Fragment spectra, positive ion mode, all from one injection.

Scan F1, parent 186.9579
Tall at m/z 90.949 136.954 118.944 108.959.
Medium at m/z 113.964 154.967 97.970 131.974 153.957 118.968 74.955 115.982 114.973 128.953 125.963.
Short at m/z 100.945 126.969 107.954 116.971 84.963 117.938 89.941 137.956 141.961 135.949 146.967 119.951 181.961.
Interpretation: Likely inorganic or metal-containing ion. RT = 0.2 min

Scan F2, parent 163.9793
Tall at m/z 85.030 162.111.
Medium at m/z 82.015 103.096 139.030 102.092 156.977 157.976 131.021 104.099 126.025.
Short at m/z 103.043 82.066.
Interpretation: No confident match or formula. RT = 0.3 min

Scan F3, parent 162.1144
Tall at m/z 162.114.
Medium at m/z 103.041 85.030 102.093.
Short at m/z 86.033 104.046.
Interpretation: Neutral losses: C3H9N to 103.041, C2H4O2 to 102.093. RT = 0.3 min

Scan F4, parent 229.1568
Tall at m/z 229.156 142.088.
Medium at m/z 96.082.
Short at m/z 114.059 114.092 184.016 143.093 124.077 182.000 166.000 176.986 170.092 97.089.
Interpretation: Tentative composition C11H21N2O3+. This scan alone may not settle the call. RT = 0.3 min

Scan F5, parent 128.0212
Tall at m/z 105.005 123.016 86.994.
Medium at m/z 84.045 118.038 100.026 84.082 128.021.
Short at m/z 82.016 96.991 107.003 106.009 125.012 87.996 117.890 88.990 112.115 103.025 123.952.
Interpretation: Neutral losses: CO to 100.026. RT = 0.3 min

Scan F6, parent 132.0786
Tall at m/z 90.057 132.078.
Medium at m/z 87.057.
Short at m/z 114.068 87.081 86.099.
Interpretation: Neutral losses: CH3NO to 87.057. Low-mass fragments fit 87.081 C5H11O+. RT = 0.3 min

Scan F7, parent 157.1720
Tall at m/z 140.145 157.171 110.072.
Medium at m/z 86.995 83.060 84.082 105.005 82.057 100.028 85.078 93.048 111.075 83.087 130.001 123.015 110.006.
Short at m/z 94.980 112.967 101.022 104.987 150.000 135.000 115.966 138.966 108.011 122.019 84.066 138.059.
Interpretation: Neutral losses: NH3 to 140.145. Low-mass fragments fit 84.082 C5H10N+. Possible markers: 84.082 (lysine or pipecolate immonium). RT = 0.3 min

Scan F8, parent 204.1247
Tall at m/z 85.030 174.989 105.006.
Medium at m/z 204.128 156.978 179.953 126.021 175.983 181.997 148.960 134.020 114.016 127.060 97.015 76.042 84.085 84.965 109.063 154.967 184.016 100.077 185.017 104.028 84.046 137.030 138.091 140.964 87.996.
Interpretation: The ion is C9H18NO4+. This scan alone may not settle the call. Some main peaks are unassigned, so the spectrum may be mixed. RT = 0.4 min

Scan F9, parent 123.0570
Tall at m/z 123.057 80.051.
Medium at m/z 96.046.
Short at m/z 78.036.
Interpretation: Neutral losses: HCN to 96.046, HNCO to 80.051, CH3NO to 78.036. RT = 0.4 min

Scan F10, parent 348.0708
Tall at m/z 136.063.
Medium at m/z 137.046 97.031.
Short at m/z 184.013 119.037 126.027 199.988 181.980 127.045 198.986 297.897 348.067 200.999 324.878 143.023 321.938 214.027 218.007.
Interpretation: Likely adenosine 5'-monophosphate, Nc1ncnc2c1ncn2C1OC(COP(=O)(O)O)C(O)C1O or a close isomer (C10H14N5O7P, [M+H]+). Class: Purine nucleotides. RT = 0.4 min.
Peaks:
137.046 C5H5N4O+
Structure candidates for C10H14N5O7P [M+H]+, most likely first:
0.26 adenosine 5'-monophosphate, Nc1ncnc2c1ncn2C1OC(COP(=O)(O)O)C(O)C1O
0.15 2'-Adenylic acid, Nc1ncnc2c1ncn2C1OC(CO)C(O)C1OP(=O)(O)O
0.14 Alpha-adenosine monophosphate, Nc1ncnc2ncn(C3OC(COP(=O)(O)O)C(O)C3O)c12
0.08 N=c1ncn(C2OC(COP(=O)(O)O)C(O)C2O)c2nc[nH]c12
0.06 7-(5-O-phosphono-ribofuranosyl)-7H-purin-2-amine, N=c1nc2ncn(C3OC(COP(=O)(O)O)C(O)C3O)c2c[nH]1
0.31 not listed

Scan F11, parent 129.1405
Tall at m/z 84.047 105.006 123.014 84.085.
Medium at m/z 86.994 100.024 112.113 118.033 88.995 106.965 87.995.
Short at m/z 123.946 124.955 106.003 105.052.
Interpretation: Neutral losses: NH3 to 112.113. Low-mass fragments fit 112.113 C7H14N+. RT = 0.4 min

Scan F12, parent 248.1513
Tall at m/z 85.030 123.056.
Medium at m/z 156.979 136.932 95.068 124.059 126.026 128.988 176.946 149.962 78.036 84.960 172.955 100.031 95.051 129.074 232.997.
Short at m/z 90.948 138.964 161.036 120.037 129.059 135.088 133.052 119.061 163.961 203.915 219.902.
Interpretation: Tentative composition C11H22NO5+. This scan alone may not settle the call. Some main peaks are unassigned, so the spectrum may be mixed. RT = 0.5 min

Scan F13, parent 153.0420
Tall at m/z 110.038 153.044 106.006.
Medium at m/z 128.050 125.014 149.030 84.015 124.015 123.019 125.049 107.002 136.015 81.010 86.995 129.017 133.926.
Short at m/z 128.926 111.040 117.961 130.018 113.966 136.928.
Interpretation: Neutral losses: NH3 to 136.015, CO to 125.049. Low-mass fragments fit 123.019 C5H3N2O2+. RT = 0.5 min

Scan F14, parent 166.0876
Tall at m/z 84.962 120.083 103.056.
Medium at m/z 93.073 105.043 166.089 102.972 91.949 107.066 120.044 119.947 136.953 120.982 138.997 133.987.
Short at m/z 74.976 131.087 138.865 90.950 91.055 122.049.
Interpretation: Tentative composition C9H12NO2+. This scan alone may not settle the call. Some main peaks are unassigned, so the spectrum may be mixed. RT = 0.6 min

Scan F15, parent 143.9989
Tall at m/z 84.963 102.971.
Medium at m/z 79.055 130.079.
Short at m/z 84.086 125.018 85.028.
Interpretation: Likely inorganic or metal-containing ion. RT = 0.7 min

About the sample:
Species: Mus musculus
MS platform: maXis
Health: acute Trypanosoma cruzi infection (Chagas disease)
Material: heart tissue
Project: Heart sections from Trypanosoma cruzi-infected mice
